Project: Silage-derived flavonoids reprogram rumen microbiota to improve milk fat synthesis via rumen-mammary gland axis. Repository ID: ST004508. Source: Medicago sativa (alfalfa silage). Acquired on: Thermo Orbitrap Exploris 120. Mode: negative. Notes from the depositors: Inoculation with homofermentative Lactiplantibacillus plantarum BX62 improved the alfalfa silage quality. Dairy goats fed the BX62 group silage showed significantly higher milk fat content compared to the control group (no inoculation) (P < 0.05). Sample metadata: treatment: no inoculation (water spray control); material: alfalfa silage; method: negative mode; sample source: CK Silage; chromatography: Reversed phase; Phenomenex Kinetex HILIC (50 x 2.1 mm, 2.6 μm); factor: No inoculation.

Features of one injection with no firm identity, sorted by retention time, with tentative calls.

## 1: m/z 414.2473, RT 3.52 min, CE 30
414.2477:100[C21H36NO7- (precursor)] 384.2373:69[C20H34NO6-] 74.0244:39[C2H4NO2-] 96.9596:37 343.2111:19[C18H31O6-] 89.0240:16[C3H5O3-] 104.0349:12[C3H6NO3-] 59.0136:9[C2H3O2-] 385.2407:8 256.9963:8 85.0291:8[C4H5O2-] 299.1842:5[C16H27O5-] 88.0400:5[C3H6NO2-] 223.1327:5[C13H19O3-] 329.0643:4 71.0135:4[C3H3O2-] 98.9547:4 326.1479:4
-> Best ion formula, uncertain: C21H36NO7-.

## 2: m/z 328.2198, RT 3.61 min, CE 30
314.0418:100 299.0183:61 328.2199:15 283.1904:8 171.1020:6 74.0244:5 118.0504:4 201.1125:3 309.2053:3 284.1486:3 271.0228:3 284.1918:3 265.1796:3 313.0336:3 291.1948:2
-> Composition C18H31O5-; not identified further. What was isolated is the M+1 isotope of that ion.

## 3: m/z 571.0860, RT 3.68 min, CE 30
285.0393:100[C15H9O6-] 89.0241:71[C3H5O3-] 520.2574:48 551.2584:42 71.0135:37[C3H3O2-] 286.0427:26 101.0240:25[C4H5O3-] 113.0240:24[C5H5O3-] 85.0292:24[C4H5O2-] 137.0240:23[C7H5O3-] 551.7579:19 520.7579:18 542.2554:16 447.2299:14 211.1334:12 131.0347:11 75.0086:10[C2H3O3-] 447.7328:8
-> Best ion formula, uncertain: C30H19O12-.

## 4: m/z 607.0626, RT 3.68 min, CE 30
121.0290:100[C7H5O2-] 285.0379:29 152.0109:26[C7H4O4-•] 399.0905:20 269.0445:17[C15H9O5-] 417.1025:14 420.2029:12 113.0240:12[C5H5O3-] 71.0136:9[C3H3O2-] 85.0292:9[C4H5O2-] 300.0263:8 299.0545:8[C16H11O6-] 89.0241:8[C3H5O3-] 215.1283:8 150.0560:7 284.0310:6 267.0719:5 329.0690:5
-> Best ion formula, uncertain: C30H20ClO12-. This ion alone may not settle the call.

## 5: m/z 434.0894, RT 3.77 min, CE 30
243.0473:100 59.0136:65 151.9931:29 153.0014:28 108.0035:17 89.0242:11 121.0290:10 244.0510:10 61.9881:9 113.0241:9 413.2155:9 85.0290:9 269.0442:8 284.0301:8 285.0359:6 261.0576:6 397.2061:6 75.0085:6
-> Candidate ion formulas, none certain: C20H20NO8S-, score 0.59. Under C20H20NO8S-: fragments: 269.0442 C15H9O5-, 261.0576 C14H13O3S-, 243.0473 C14H11O2S-, 153.0014 C7H5O2S-, 121.0290 C7H5O2-, 113.0241 C5H5O3-, 89.0242 C3H5O3-, 85.0290 C4H5O2-, 75.0085 C2H3O3-, 59.0136 C2H3O2-.

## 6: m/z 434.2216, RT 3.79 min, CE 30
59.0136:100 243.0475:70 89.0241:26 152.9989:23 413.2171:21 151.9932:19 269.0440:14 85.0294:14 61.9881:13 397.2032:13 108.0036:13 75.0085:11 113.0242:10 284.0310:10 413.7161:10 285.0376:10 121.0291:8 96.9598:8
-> Low-mass fragments fit 113.0242 C5H5O3-, 89.0241 C3H5O3-, 85.0294 C4H5O2-, 75.0085 C2H3O3-, 59.0136 C2H3O2-. Commonly read as 89.0241 (lactate), though other structures fit. The spectrum may be mixed.

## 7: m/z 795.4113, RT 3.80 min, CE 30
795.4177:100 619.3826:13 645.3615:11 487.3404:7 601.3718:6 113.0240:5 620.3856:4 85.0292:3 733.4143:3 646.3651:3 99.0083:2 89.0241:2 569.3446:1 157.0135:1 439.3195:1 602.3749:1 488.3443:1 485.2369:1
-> Low-mass fragments fit 157.0135 C6H5O5-, 113.0240 C5H5O3-, 99.0083 C4H3O3-, 89.0241 C3H5O3-, 85.0292 C4H5O2-. Commonly read as 113.0240 (hexuronic acid or hexose fragment), 89.0241 (lactate), though other structures fit.

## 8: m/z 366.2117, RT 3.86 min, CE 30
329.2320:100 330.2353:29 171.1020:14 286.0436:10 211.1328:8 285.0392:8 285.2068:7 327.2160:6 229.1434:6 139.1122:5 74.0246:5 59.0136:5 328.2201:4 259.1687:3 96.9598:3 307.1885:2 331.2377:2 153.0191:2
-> Low-mass fragments fit 171.1020 C9H15O3-, 139.1122 C9H15O-, 74.0246 C2H4NO2-, 59.0136 C2H3O2-.

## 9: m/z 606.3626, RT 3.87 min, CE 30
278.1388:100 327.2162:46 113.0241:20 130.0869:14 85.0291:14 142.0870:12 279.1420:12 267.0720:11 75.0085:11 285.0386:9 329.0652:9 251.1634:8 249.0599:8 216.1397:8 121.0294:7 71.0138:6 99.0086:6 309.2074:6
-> Low-mass fragments fit 142.0870 C7H12NO2-, 130.0869 C6H12NO2-, 113.0241 C5H5O3-, 99.0086 C4H3O3-, 85.0291 C4H5O2-, 75.0085 C2H3O3-, 71.0138 C3H3O2-. Commonly read as 113.0241 (hexuronic acid or hexose fragment), though other structures fit.

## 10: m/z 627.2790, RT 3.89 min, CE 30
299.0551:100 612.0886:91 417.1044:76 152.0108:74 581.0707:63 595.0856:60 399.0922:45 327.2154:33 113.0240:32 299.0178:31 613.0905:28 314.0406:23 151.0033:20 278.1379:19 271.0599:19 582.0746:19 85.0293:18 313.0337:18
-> Low-mass fragments fit 113.0240 C5H5O3-, 85.0293 C4H5O2-. Commonly read as 113.0240 (hexuronic acid or hexose fragment), though other structures fit.

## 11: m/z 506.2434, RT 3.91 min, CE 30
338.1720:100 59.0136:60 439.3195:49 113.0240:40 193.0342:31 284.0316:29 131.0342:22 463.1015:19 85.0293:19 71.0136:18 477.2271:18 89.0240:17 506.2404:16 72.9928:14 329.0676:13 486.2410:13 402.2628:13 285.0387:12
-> Low-mass fragments fit 131.0342 C5H7O4-, 113.0240 C5H5O3-, 89.0240 C3H5O3-, 85.0293 C4H5O2-, 72.9928 C2HO3-, 71.0136 C3H3O2-, 59.0136 C2H3O2-. Commonly read as 113.0240 (hexuronic acid or hexose fragment), 89.0240 (lactate), though other structures fit.

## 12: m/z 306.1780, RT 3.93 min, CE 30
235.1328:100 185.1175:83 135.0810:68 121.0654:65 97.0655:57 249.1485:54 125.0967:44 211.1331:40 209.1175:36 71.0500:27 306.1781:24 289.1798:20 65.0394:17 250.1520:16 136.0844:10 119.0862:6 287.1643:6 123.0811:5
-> C18H25O4-; most likely C18H26O4 as [M-H]-. No structure assigned. What was isolated is the M+1 isotope of that ion.

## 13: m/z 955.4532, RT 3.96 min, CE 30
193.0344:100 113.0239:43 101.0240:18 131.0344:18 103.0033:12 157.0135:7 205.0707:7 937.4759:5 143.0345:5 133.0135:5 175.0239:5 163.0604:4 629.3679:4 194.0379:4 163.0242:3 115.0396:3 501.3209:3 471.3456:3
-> Low-mass fragments fit 157.0135 C6H5O5-, 143.0345 C6H7O4-, 131.0344 C5H7O4-, 113.0239 C5H5O3-, 103.0033 C3H3O4-, 101.0240 C4H5O3-. Commonly read as 113.0239 (hexuronic acid or hexose fragment), though other structures fit.

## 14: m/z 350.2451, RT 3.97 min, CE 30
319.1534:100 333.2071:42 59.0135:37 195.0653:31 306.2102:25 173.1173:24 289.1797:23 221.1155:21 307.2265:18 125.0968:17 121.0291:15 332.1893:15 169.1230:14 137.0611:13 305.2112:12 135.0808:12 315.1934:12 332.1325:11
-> Low-mass fragments fit 173.1173 C9H17O3-, 169.1230 C10H17O2-, 135.0808 C9H11O-, 125.0968 C8H13O-, 59.0135 C2H3O2-.

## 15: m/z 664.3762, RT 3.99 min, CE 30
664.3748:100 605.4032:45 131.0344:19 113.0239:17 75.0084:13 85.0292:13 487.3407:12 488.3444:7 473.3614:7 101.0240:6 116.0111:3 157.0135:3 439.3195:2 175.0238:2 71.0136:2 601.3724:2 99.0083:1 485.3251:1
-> C36H55O11-; most likely C36H56O11 as [M-H]-. No structure assigned. What was isolated is the M+1 isotope of that ion.

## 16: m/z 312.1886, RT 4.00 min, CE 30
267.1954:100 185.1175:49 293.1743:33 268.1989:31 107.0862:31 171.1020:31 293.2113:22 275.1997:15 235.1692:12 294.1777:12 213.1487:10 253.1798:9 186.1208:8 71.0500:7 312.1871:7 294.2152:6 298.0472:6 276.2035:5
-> Low-mass fragments fit 171.1020 C9H15O3-, 107.0862 C8H11-, 71.0500 C4H7O-. The spectrum may be mixed.

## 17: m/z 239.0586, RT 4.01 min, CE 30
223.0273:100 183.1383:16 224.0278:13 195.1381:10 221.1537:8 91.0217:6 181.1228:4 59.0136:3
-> Candidate ion formulas, none certain: C8H15O6S-, score 0.26. The spectrum may be mixed.

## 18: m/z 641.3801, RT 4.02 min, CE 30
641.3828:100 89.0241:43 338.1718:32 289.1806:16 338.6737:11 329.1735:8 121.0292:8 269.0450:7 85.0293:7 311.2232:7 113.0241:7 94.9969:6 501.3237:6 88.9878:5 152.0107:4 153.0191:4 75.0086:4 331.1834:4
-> Low-mass fragments fit 113.0241 C5H5O3-, 89.0241 C3H5O3-, 85.0293 C4H5O2-, 75.0086 C2H3O3-. Commonly read as 113.0241 (hexuronic acid or hexose fragment), 89.0241 (lactate), though other structures fit.

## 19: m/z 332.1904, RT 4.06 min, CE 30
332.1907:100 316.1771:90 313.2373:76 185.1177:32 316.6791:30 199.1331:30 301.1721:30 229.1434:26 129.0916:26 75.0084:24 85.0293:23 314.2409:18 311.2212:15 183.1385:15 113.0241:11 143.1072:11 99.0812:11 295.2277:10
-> Reads as multiply charged ion. This ion alone may not settle the call. The spectrum may be mixed.

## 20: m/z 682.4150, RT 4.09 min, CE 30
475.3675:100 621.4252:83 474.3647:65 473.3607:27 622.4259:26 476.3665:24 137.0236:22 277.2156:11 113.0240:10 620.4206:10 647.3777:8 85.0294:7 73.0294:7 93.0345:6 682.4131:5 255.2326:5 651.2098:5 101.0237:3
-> Low-mass fragments fit 113.0240 C5H5O3-, 93.0345 C6H5O-, 85.0294 C4H5O2-, 73.0294 C3H5O2-.

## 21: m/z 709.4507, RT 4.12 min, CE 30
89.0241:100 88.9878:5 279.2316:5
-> Candidate ion formulas, none certain: C39H65O11-, score 0.89; C40H61N4O7-, score 0.10. The first would be C39H66O11 as [M-H]-. Under C39H65O11-: assigned ions: 279.2316 C18H31O2-, 89.0241 C3H5O3-, 88.9878 C2HO4-.

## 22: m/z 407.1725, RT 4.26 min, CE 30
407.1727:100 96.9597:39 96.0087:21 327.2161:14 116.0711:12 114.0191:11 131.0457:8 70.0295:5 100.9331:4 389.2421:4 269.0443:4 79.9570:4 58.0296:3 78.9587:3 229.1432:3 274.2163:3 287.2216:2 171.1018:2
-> Mass differences fit SO3 to 327.2161. Low-mass fragments fit 171.1018 C9H15O3-, 116.0711 C5H10NO2-, 114.0191 C4H4NO3-, 96.0087 C4H2NO2-, 70.0295 C3H4NO-, 58.0296 C2H4NO-.

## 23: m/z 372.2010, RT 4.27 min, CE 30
85.0291:100[C4H5O2-] 59.0136:66[C2H3O2-] 74.0244:56[C2H4NO2-] 129.0189:39[C5H5O4-] 311.2218:36 327.2525:30 205.0351:23[C7H9O7-] 61.9881:23 111.0082:21[C5H3O3-] 88.0400:21[C3H6NO2-] 75.0083:14[C2H3O3-] 57.0343:14[C3H5O-] 312.2247:14 372.2001:13[C18H30NO7- (precursor)] 313.2357:13 115.0032:12[C4H3O4-] 328.2555:12 243.0480:9
-> Best ion formula, uncertain: C18H30NO7-.

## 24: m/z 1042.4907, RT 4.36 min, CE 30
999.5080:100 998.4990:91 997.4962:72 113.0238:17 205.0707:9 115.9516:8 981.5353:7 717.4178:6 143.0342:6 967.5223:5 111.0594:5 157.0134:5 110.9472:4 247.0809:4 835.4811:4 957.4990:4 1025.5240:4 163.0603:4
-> Composition C51H77O22-; not identified further. What was isolated is the M+1 isotope of that ion.

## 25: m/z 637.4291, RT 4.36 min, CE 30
637.4287:100[C36H61O9- (precursor)] 327.2162:72[C18H31O5-] 309.2058:13[C18H29O4-] 251.1644:9[C15H23O3-] 211.1332:8[C12H19O3-] 328.2197:8 291.1952:7[C18H27O3-] 183.1384:7[C11H19O2-] 171.1018:6[C9H15O3-] 85.0293:5[C4H5O2-] 197.1173:4[C11H17O3-] 229.1436:4[C12H21O4-] 209.1550:2 619.4230:2 223.1692:2 157.1228:2 310.2104:2 239.1640:2
-> Best ion formula, uncertain: C36H61O9-.
